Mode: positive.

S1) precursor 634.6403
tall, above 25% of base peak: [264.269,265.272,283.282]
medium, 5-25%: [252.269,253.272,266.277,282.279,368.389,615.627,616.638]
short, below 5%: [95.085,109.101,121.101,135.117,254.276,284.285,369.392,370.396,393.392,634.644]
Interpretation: Best ion formula, uncertain: C42H82NO2+. The selected precursor is its M+2 isotope peak. Observed at 25.1 min.

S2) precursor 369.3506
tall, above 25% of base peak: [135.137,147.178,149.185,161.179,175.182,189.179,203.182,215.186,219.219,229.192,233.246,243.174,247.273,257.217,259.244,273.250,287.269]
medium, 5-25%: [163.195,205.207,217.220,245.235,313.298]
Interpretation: Best ion formula, uncertain: C27H45+. A better scan would help confirm this. Much of the strong signal is not assigned to this ion. Observed at 25.1 min.

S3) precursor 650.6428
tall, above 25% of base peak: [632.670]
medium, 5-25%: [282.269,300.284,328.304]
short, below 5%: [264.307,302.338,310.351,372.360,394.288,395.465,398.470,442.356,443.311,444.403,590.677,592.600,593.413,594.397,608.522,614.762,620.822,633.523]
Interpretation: The ion is C42H84NO3+. A better scan would help confirm this. Much of the strong signal is not assigned to this ion. Observed at 25.0 min.

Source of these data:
Organism: Homo sapiens
Preparation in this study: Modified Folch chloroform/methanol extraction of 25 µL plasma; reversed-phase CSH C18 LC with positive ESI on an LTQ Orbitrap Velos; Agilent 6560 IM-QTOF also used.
Sample metadata: material: plasma; method: LC-MS positive mode, Orbitrap Velos, CSH column; extract: modified Folch chloroform/methanol
Title: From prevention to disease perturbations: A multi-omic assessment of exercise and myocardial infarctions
